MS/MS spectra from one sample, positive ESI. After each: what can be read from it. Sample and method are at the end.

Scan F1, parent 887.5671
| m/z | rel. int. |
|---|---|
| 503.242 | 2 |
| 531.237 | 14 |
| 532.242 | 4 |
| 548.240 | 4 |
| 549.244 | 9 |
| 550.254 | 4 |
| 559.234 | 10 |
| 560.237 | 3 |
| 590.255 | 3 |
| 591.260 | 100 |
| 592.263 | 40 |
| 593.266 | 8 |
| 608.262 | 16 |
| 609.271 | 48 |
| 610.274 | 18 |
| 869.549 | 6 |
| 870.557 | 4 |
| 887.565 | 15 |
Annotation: Tentative composition C55H75N4O6+. Another ion of the same compound would help confirm this. RT 514 s.
Fragment ions: 531.237 = C33H31N4O3+ | 548.240 = C35H34NO5+ | 559.234 = C34H31N4O4+ | 591.260 = C35H35N4O5+ | 608.262 = C35H36N4O6+• | 609.271 = C35H37N4O6+ | 887.565 = C55H75N4O6+ (precursor)

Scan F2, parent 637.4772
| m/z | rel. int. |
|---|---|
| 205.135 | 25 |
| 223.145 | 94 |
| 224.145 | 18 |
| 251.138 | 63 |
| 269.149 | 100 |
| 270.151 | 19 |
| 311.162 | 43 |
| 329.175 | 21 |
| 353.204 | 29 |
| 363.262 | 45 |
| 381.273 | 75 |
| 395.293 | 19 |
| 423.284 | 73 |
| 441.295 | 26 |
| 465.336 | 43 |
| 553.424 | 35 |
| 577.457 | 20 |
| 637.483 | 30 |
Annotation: Tentative composition C39H66NaO5+. Another ion of the same compound would help confirm this. RT 514 s.

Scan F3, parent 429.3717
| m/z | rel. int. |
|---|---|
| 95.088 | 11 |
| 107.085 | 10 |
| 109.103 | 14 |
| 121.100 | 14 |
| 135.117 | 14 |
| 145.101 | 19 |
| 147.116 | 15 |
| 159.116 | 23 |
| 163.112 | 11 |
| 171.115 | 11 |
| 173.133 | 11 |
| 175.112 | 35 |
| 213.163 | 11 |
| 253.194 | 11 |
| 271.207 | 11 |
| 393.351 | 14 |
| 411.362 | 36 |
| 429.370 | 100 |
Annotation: [M+H]+ of C29H48O2; a weak lead is CCC(CCC(C)C1CCC2C3C(=O)C=C4CC(O)CCC4(C)C3CCC12C)C(C)C or something close to it. RT 518 s.
Fragment ions: 107.085 = C8H11+ | 121.100 = C9H13+ | 135.117 = C10H15+ | 145.101 = C11H13+ | 147.116 = C11H15+ | 159.116 = C12H15+ | 163.112 = C11H15O+ | 175.112 = C12H15O+ | 213.163 = C16H21+ | 393.351 = C29H45+ (2 H2O lost) | 411.362 = C29H47O+ (H2O lost)
Possible structures for C29H48O2 [M+H]+ (probability): CCC(CCC(C)C1CCC2C3C(=O)C=C4CC(O)CCC4(C)C3CCC12C)C(C)C (24%) | 6alpha-hydroxystigmast-4-en-3-one, CCC(CCC(C)C1CCC2C3CC(O)C4=CC(=O)CCC4(C)C3CCC12C)C(C)C (10%) | CCC(CCC(C)C1CCC2C3C(C=O)=C4CC(O)CCC4(C)C3CCC12C)C(C)C (5%) | something else (61%)

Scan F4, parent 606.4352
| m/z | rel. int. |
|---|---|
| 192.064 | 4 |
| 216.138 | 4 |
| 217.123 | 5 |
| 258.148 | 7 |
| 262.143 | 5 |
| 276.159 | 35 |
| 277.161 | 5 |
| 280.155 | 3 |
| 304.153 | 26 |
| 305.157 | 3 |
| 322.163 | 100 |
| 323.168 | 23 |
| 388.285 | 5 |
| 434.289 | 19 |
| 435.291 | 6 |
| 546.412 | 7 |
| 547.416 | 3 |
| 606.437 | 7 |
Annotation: Tentative composition C35H60NO7+. A better scan would help confirm this. RT 518 s.
Fragment ions: 216.138 = C14H18NO+ | 217.123 = C14H17O2+ | 258.148 = C16H20NO2+ | 262.143 = C15H20NO3+ | 276.159 = C16H22NO3+ | 304.153 = C17H22NO4+ | 322.163 = C17H24NO5+ | 388.285 = C24H38NO3+ | 434.289 = C25H40NO5+ (C10H20O2 lost) | 546.412 = C33H56NO5+ (C2H4O2 lost) | 606.437 = C35H60NO7+ (precursor)

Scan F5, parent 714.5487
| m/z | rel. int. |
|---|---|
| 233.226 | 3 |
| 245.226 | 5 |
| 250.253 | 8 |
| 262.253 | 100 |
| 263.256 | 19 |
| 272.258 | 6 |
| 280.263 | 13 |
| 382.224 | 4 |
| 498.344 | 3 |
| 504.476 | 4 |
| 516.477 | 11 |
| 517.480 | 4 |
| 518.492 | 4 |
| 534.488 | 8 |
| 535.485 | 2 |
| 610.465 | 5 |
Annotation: A weak lead: HexCer 34:2;O3, C40H75NO9, [M+H]+. RT 518 s.
Fragment ions: 245.226 = C18H29+ | 250.253 = C17H32N+ | 262.253 = C18H32N+ | 272.258 = C16H34NO2+ | 280.263 = C18H34NO+ | 382.224 = C20H32NO6+ | 516.477 = C34H62NO2+ (C6H14O7 lost) | 518.492 = C34H64NO2+ (C6H12O7 lost) | 534.488 = C34H64NO3+ (C6H12O6 lost) | 610.465 = C35H64NO7+ (C5H12O2 lost)

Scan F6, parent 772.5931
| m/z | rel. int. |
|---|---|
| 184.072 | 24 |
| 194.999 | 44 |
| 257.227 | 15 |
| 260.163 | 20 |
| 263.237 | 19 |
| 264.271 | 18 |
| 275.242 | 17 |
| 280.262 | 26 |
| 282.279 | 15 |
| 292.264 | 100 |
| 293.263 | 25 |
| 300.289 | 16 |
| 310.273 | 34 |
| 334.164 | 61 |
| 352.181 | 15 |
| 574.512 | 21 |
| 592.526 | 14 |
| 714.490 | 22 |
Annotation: Tentative composition C43H82NO10+. A better scan would help confirm this. RT 519 s.
Fragment ions: 257.227 = C19H29+ | 260.163 = C16H22NO2+ | 263.237 = C18H31O+ | 282.279 = C18H36NO+ | 292.264 = C19H34NO+ | 300.289 = C18H38NO2+ | 310.273 = C19H36NO2+ | 334.164 = C18H24NO5+ | 574.512 = C41H66O+•

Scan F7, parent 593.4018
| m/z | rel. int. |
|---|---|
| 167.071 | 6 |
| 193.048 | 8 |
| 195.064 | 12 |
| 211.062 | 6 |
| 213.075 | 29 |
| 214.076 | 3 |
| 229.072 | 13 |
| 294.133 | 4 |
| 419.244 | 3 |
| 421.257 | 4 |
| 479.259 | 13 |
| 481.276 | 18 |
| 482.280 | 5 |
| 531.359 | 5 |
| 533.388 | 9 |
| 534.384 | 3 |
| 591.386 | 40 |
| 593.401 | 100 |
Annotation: Ion C32H58NaO8+, likely [M+Na]+ of C32H58O8; structure open. RT 519 s.

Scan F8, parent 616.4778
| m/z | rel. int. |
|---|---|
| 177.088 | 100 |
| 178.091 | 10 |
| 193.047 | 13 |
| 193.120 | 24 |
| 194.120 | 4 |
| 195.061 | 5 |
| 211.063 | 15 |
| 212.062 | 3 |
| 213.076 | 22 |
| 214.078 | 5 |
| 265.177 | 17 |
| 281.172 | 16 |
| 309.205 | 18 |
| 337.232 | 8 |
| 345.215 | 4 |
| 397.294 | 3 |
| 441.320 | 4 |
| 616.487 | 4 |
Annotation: Reads as siloxane background ion. A better scan would help confirm this. RT 522 s.

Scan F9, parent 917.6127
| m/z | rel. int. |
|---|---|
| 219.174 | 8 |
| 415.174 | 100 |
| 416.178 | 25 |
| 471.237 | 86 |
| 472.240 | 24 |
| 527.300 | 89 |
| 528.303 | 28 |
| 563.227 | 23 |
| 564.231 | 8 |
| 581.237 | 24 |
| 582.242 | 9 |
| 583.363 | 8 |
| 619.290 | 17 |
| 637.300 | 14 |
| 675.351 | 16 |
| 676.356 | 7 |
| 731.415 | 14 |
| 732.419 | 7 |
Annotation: [M+H]+ of C56H84O10; best candidate, uncertain: CC(C)(C)c1cc(CCC(=O)OCC(CO)(COC(=O)CCc2cc(C(C)(C)C)c(O)c(C(C)(C)C)c2)COC(=O)CCc2cc(C(C)(C)C)c(O)c(C(C)(C)C)c2)cc(C(C)(C)C)c1O. A better scan would help confirm this. RT 523 s.
Fragment ions: 219.174 = C15H23O+ | 415.174 = C23H27O7+ | 471.237 = C27H35O7+ | 527.300 = C31H43O7+ | 563.227 = C32H35O9+ | 581.237 = C32H37O10+ | 583.363 = C35H51O7+ | 619.290 = C36H43O9+ | 637.300 = C36H45O10+ | 675.351 = C40H51O9+ | 731.415 = C44H59O9+ (C12H26O lost)
Possible structures for C56H84O10 [M+H]+ (probability): CC(C)(C)c1cc(CCC(=O)OCC(CO)(COC(=O)CCc2cc(C(C)(C)C)c(O)c(C(C)(C)C)c2)COC(=O)CCc2cc(C(C)(C)C)c(O)c(C(C)(C)C)c2)cc(C(C)(C)C)c1O (60%) | something else (40%)

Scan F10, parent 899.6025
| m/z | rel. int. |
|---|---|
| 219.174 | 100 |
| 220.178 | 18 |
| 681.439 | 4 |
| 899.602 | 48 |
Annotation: Tentative composition C56H83O9+. RT 523 s.
Fragment ions: 219.174 = C15H23O+ | 899.602 = C56H83O9+ (precursor)
Possible structures for C56H84O10 [M+H-H2O]+ (probability): CC(C)(C)c1cc(CCC(=O)OCC(CO)(COC(=O)CCc2cc(C(C)(C)C)c(O)c(C(C)(C)C)c2)COC(=O)CCc2cc(C(C)(C)C)c(O)c(C(C)(C)C)c2)cc(C(C)(C)C)c1O (32%) | something else (68%)

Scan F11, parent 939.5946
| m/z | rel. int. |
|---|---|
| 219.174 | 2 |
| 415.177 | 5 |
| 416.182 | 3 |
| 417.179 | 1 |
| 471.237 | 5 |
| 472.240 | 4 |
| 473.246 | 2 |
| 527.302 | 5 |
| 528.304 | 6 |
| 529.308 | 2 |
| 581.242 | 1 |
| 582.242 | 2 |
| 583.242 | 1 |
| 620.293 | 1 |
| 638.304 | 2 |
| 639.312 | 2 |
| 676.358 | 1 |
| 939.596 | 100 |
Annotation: Tentative composition C56H84NaO10+. RT 524 s.
Fragment ions: 219.174 = C15H23O+ | 472.240 = C34H32O2+• | 527.302 = C31H43O7+ | 528.304 = C29H45NaO7+• | 582.242 = C30H39NaO10+• | 620.293 = C34H45NaO9+• | 638.304 = C34H47NaO10+• | 639.312 = C34H48NaO10+ | 939.596 = C56H84NaO10+ (precursor)
Possible structures for C56H84O10 [M+Na]+ (probability): CC(C)(C)c1cc(CCC(=O)OCC(CO)(COC(=O)CCc2cc(C(C)(C)C)c(O)c(C(C)(C)C)c2)COC(=O)CCc2cc(C(C)(C)C)c(O)c(C(C)(C)C)c2)cc(C(C)(C)C)c1O (38%) | something else (62%)

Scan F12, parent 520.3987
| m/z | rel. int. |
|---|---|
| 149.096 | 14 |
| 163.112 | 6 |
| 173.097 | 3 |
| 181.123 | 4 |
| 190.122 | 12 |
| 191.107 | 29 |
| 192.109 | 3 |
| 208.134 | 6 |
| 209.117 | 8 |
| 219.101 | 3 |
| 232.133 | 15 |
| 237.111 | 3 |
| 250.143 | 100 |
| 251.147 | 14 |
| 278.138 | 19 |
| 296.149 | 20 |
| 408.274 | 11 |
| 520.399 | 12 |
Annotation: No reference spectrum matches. Tentative formulas, best first: C31H54NO5+ (score 0.82, explains 80%). If C31H54NO5+: fragments: 408.274 C23H38NO5+, 296.149 C15H22NO5+, 278.138 C15H20NO4+, 250.143 C14H20NO3+, 232.133 C14H18NO2+, 209.117 C12H17O3+, 191.107 C12H15O2+, 190.122 C12H16NO+, 181.123 C11H17O2+, 163.112 C11H15O+, 149.096 C10H13O+. RT 524 s.

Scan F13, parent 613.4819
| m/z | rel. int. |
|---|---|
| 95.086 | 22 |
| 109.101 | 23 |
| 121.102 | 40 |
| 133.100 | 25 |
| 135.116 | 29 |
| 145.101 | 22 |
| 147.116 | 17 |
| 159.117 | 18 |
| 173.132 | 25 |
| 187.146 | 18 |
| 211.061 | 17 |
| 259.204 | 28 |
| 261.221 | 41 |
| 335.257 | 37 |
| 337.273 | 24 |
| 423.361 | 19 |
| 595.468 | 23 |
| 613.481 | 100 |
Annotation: Ion C39H65O5+, likely [M+H]+ of C39H64O5; structure open. RT 526 s.
Fragment ions: 95.086 = C7H11+ | 109.101 = C8H13+ | 121.102 = C9H13+ | 133.100 = C10H13+ | 135.116 = C10H15+ | 145.101 = C11H13+ | 147.116 = C11H15+ | 159.117 = C12H15+ | 173.132 = C13H17+ | 211.061 = C10H11O5+ | 259.204 = C18H27O+ | 261.221 = C18H29O+ | 335.257 = C21H35O3+ | 337.273 = C21H37O3+ | 423.361 = C30H47O+ (C9H18O4 lost) | 613.481 = C39H65O5+ (precursor)

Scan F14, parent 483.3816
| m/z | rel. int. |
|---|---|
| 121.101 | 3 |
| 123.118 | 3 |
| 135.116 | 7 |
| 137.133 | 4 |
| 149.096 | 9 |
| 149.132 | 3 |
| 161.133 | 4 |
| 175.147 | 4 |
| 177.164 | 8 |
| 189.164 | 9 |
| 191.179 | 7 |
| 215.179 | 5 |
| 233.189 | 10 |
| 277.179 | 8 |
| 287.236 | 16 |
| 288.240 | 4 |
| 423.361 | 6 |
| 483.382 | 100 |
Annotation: [M+H]+ of C32H50O3; a weak lead is CC(=O)OC1CCC2(C)C(CCC3(C)C2C(=O)C=C2C4C(C)C(C)CCC4(C)CCC23C)C1(C)C or something close to it. RT 528 s.
Fragment ions: 121.101 = C9H13+ | 135.116 = C10H15+ | 137.133 = C10H17+ | 149.096 = C10H13O+ | 149.132 = C11H17+ | 161.133 = C12H17+ | 177.164 = C13H21+ | 189.164 = C14H21+ | 191.179 = C14H23+ | 215.179 = C16H23+ | 233.189 = C16H25O+ | 277.179 = C17H25O3+ | 287.236 = C20H31O+ (C12H20O2 lost) | 423.361 = C30H47O+ (C2H4O2 lost) | 483.382 = C32H51O3+ (precursor)
Possible structures for C32H50O3 [M+H]+ (probability): CC(=O)OC1CCC2(C)C(CCC3(C)C2C(=O)C=C2C4C(C)C(C)CCC4(C)CCC23C)C1(C)C (17%) | CC(=O)OC1CCC2(C)C(CCC3(C)C2C(=O)C=C2C4CC(C)(C)CCC4(C)CCC23C)C1(C)C (9%) | CC(=O)OC1CCC2(C)C3=CC(=O)C4C5CC(C)(C)CCC5(C)CCC4(C)C3(C)CCC2C1(C)C (4%) | CC(=O)OC1CCC2(C)C(CCC3(C)C2C(=O)C=C2C4C(C(C)C)CCC4(C)CCC23C)C1(C)C (4%) | something else (66%)

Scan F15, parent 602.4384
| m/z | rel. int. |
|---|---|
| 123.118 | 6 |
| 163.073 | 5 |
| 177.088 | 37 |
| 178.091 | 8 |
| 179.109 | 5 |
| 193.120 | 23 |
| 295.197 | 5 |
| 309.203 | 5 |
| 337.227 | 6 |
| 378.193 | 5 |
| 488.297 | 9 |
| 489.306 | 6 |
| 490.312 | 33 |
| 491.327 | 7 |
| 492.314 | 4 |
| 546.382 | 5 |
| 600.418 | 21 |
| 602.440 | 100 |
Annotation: Tentative composition C34H61NNaO6+. RT 532 s.
Fragment ions: 123.118 = C9H15+ | 163.073 = C8H12NaO2+ | 177.088 = C9H14NaO2+ | 193.120 = C10H18NaO2+ | 309.203 = C16H30NaO4+ | 488.297 = C26H43NNaO6+ (C8H18 lost) | 489.306 = C26H44NNaO6+• | 490.312 = C26H45NNaO6+ (C8H16 lost) | 602.440 = C34H61NNaO6+ (precursor)

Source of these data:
Source: Atta texana
Acquired on: maXis
Study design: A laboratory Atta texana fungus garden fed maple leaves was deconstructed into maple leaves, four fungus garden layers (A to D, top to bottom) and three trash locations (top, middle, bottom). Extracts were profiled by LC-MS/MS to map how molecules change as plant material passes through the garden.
Extract: dichloromethane-methanol (2:1)
Method: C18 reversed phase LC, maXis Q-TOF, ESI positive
Setting: fungus garden layer A
Material: fungus garden
Project: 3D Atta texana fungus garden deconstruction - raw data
